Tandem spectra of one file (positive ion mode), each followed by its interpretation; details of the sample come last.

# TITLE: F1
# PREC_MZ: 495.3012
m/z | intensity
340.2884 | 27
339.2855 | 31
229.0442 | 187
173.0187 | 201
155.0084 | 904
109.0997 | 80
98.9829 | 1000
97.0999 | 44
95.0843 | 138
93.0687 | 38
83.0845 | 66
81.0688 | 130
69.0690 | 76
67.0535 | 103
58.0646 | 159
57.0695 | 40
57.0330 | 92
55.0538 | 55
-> Low-mass fragments fit 83.0845 C6H11+, 69.0690 C5H9+, 58.0646 C3H8N+, 57.0330 C3H5O+, 55.0538 C4H7+. No confident formula. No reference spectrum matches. Observed at 8.3 min.

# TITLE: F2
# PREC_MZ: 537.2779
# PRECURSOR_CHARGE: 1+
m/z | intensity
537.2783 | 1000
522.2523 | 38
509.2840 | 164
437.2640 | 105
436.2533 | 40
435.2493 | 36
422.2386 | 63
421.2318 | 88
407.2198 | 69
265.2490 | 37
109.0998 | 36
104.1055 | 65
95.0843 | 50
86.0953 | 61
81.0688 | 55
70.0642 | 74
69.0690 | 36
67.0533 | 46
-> Losses from the precursor: CO to 509.2840. Low-mass fragments fit 86.0953 C5H12N+, 70.0642 C4H8N+, 69.0690 C5H9+. No confident formula. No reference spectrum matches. Observed at 8.3 min.

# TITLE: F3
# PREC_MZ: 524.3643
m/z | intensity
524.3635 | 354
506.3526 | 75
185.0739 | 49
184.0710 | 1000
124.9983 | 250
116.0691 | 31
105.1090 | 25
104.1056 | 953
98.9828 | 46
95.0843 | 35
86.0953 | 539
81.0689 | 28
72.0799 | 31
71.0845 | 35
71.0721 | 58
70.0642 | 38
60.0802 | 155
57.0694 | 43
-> Tentative composition C26H53NO7P+. What was isolated is the M+2 isotope of that ion. Observed at 8.3 min.

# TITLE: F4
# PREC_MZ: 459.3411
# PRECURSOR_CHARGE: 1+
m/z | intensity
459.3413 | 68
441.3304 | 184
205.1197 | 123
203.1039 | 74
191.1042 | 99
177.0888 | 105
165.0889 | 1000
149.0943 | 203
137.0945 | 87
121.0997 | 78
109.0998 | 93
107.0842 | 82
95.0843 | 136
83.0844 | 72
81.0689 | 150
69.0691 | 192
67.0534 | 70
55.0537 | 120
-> Losses from the precursor: H2O to 441.3304. Low-mass fragments fit 83.0844 C6H11+, 69.0691 C5H9+, 55.0537 C4H7+. No confident formula. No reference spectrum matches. Observed at 8.3 min.

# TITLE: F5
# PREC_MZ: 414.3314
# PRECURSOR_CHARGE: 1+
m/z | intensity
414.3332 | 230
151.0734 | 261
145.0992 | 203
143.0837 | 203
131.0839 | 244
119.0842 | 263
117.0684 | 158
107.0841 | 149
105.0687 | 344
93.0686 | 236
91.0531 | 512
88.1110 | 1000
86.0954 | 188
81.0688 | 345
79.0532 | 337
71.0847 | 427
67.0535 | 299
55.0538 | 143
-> Low-mass fragments fit 88.1110 C5H14N+, 86.0954 C5H12N+, 71.0847 C5H11+, 67.0535 C5H7+, 55.0538 C4H7+. No confident formula. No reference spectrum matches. Observed at 8.3 min.

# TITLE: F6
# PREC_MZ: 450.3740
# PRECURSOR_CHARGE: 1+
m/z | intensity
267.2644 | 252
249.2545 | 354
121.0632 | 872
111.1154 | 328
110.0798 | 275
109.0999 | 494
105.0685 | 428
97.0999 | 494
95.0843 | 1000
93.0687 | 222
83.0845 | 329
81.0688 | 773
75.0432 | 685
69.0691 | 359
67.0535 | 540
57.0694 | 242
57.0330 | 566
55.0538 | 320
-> Low-mass fragments fit 83.0845 C6H11+, 75.0432 C3H7O2+, 69.0691 C5H9+, 67.0535 C5H7+, 57.0694 C4H9+, 57.0330 C3H5O+, 55.0538 C4H7+. No confident formula. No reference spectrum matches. Observed at 8.4 min.

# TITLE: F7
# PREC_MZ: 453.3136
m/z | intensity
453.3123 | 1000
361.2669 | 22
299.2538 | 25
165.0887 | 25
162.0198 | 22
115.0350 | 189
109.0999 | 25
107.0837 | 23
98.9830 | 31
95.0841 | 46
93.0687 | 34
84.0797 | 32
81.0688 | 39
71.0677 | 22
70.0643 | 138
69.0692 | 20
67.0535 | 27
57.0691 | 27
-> Low-mass fragments fit 84.0797 C5H10N+, 70.0643 C4H8N+, 69.0692 C5H9+, 67.0535 C5H7+, 57.0691 C4H9+. No confident formula. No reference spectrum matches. Observed at 8.4 min.

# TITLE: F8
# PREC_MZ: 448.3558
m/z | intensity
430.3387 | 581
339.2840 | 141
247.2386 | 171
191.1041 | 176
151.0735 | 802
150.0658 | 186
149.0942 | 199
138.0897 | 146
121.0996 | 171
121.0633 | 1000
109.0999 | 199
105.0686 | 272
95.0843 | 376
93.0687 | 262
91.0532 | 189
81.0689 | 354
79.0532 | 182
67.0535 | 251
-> Low-mass fragments fit 67.0535 C5H7+. No confident formula. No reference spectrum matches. Observed at 8.4 min.

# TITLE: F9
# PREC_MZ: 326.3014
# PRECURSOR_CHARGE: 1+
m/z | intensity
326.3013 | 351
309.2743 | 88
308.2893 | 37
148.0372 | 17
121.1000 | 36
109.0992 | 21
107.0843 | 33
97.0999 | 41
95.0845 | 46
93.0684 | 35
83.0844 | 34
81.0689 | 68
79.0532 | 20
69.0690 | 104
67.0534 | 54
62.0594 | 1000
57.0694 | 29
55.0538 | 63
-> Low-mass fragments fit 69.0690 C5H9+, 62.0594 C2H8NO+, 55.0538 C4H7+. No confident formula. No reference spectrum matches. Observed at 8.4 min.

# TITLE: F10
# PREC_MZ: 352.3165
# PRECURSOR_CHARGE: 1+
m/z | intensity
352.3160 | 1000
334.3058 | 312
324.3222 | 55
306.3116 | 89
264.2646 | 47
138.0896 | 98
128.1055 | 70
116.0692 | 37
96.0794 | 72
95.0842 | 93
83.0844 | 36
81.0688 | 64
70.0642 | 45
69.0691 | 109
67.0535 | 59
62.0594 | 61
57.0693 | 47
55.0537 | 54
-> Losses from the precursor: H2O to 334.3058, CO to 324.3222, CH2O2 to 306.3116. Low-mass fragments fit 83.0844 C6H11+, 70.0642 C4H8N+, 69.0691 C5H9+, 67.0535 C5H7+, 62.0594 C2H8NO+, 57.0693 C4H9+, 55.0537 C4H7+. No confident formula. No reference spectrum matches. Observed at 8.4 min.

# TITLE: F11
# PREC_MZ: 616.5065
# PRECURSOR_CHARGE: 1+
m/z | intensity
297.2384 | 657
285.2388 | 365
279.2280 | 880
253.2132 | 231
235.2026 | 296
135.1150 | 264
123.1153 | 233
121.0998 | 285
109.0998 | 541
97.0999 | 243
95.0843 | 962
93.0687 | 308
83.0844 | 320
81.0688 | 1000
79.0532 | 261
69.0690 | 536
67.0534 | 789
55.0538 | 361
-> Low-mass fragments fit 83.0844 C6H11+, 69.0690 C5H9+, 55.0538 C4H7+. No confident formula. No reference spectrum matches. Observed at 8.4 min.

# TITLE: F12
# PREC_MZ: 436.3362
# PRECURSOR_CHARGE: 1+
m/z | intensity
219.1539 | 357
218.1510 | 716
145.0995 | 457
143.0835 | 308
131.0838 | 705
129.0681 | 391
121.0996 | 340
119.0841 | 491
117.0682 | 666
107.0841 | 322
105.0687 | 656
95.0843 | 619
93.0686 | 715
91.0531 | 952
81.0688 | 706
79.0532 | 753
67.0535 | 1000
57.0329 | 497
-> Low-mass fragments fit 67.0535 C5H7+, 57.0329 C3H5O+. No confident formula. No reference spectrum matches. Observed at 8.4 min.

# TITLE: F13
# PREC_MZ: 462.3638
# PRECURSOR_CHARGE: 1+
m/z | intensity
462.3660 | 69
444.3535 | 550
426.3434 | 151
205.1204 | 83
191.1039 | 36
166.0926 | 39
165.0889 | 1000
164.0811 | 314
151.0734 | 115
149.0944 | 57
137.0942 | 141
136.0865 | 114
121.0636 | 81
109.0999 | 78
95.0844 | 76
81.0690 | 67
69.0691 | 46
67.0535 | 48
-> Losses from the precursor: H2O to 444.3535, 2 H2O to 426.3434. No confident formula. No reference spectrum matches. Observed at 8.4 min.

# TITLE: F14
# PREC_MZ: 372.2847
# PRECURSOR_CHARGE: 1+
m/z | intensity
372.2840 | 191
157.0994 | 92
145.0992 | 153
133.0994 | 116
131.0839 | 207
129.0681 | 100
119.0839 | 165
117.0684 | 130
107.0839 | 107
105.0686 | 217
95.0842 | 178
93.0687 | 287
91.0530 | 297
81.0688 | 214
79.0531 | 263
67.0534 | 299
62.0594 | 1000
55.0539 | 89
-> Low-mass fragments fit 62.0594 C2H8NO+, 55.0539 C4H7+. No confident formula. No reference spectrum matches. Observed at 8.5 min.

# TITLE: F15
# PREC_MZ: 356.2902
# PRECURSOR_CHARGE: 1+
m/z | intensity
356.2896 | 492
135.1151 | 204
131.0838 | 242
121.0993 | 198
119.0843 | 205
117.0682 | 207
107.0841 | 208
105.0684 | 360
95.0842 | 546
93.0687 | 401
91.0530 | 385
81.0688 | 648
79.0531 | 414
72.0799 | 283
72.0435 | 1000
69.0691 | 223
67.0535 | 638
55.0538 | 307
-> Low-mass fragments fit 72.0799 C4H10N+, 72.0435 C3H6NO+, 69.0691 C5H9+, 67.0535 C5H7+, 55.0538 C4H7+. Formula candidates: C19H38N3O3+ (51% of fragment height). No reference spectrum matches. Observed at 8.5 min.

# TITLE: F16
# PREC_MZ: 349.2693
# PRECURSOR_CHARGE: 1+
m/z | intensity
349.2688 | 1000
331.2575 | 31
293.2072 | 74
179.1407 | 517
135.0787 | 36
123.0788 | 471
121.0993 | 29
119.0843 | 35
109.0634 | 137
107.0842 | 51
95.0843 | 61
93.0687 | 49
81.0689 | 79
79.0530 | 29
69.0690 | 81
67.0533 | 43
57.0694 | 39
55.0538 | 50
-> Losses from the precursor: C4H8 to 293.2072. Low-mass fragments fit 69.0690 C5H9+, 57.0694 C4H9+, 55.0538 C4H7+. No confident formula. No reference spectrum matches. Observed at 8.5 min.

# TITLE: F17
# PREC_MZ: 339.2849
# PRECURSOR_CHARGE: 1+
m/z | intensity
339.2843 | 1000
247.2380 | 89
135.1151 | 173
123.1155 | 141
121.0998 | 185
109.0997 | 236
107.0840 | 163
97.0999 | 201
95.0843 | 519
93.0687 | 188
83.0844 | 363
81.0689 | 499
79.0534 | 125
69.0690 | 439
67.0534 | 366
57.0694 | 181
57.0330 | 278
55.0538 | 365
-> Low-mass fragments fit 83.0844 C6H11+, 69.0690 C5H9+, 57.0694 C4H9+, 57.0330 C3H5O+, 55.0538 C4H7+. No confident formula. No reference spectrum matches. Observed at 8.5 min.

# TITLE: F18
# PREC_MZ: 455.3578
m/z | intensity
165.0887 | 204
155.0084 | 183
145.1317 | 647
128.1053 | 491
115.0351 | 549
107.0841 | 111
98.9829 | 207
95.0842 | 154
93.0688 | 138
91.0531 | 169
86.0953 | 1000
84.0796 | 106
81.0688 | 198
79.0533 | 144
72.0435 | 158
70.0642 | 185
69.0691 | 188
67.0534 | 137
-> Low-mass fragments fit 86.0953 C5H12N+, 84.0796 C5H10N+, 72.0435 C3H6NO+, 70.0642 C4H8N+, 69.0691 C5H9+. No confident formula. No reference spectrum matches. Observed at 8.5 min.

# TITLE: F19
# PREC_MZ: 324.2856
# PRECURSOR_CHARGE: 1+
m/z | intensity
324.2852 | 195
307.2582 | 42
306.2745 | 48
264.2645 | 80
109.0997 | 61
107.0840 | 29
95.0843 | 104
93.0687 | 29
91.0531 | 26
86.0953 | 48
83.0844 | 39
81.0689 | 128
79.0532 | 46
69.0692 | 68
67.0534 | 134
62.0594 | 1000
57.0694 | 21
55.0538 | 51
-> Low-mass fragments fit 69.0692 C5H9+, 62.0594 C2H8NO+, 55.0538 C4H7+. No confident formula. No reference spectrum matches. Observed at 8.5 min.

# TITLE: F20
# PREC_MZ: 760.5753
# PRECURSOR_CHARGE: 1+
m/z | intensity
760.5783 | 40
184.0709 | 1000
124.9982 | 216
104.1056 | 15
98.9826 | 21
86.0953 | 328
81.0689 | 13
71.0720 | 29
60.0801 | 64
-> Low-mass fragments fit 86.0953 C5H12N+, 60.0801 C3H10N+. No confident formula. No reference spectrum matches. Observed at 8.5 min.

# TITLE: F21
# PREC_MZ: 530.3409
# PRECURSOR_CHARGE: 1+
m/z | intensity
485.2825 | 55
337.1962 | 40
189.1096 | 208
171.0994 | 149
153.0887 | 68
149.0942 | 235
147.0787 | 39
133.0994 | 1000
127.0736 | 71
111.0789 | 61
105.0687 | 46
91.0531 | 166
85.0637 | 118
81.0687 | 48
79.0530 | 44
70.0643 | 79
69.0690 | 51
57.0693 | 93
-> Low-mass fragments fit 70.0643 C4H8N+, 69.0690 C5H9+, 57.0693 C4H9+. No confident formula. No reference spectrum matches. Observed at 8.5 min.

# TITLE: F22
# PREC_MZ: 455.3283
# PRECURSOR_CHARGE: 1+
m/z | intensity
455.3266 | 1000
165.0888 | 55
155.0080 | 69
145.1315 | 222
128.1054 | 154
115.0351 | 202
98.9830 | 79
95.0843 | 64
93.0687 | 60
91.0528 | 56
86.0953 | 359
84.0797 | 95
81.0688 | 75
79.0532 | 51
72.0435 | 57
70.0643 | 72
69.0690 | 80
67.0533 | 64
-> Low-mass fragments fit 86.0953 C5H12N+, 84.0797 C5H10N+, 72.0435 C3H6NO+, 70.0643 C4H8N+, 69.0690 C5H9+. No confident formula. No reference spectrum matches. Observed at 8.5 min.

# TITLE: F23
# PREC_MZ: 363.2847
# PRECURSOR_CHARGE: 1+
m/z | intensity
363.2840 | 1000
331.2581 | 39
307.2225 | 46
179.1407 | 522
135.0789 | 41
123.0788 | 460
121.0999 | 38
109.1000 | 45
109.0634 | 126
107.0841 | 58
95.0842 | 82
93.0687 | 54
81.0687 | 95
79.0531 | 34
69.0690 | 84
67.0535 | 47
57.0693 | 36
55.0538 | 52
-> Low-mass fragments fit 69.0690 C5H9+, 67.0535 C5H7+, 57.0693 C4H9+, 55.0538 C4H7+. No confident formula. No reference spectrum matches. Observed at 8.5 min.

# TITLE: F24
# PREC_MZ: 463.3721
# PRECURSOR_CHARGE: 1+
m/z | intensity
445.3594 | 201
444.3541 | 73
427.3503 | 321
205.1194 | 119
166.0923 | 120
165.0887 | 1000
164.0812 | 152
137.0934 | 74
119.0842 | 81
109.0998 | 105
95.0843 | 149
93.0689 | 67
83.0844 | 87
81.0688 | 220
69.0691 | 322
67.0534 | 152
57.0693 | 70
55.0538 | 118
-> Losses from the precursor: H2O to 445.3594, 2 H2O to 427.3503. Low-mass fragments fit 83.0844 C6H11+, 69.0691 C5H9+, 57.0693 C4H9+, 55.0538 C4H7+. No confident formula. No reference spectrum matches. Observed at 8.5 min.

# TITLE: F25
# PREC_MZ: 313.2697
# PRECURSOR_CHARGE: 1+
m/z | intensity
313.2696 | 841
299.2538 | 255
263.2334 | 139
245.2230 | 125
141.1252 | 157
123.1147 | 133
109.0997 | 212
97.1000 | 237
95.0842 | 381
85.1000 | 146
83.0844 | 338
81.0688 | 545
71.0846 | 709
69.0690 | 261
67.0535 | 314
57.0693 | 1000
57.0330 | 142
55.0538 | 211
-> Low-mass fragments fit 97.1000 C7H13+, 85.1000 C6H13+, 83.0844 C6H11+, 71.0846 C5H11+, 69.0690 C5H9+, 67.0535 C5H7+, 57.0693 C4H9+, 57.0330 C3H5O+, 55.0538 C4H7+. No confident formula. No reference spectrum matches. Observed at 8.6 min.

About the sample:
Organism or sample type: Mus musculus
Acquired on: Q Exactive
Material: feces
Method: Q Exactive
Strain: C57BL/6J
Project: Hyperglycemic Gut Antibiotic Resilience
Tags: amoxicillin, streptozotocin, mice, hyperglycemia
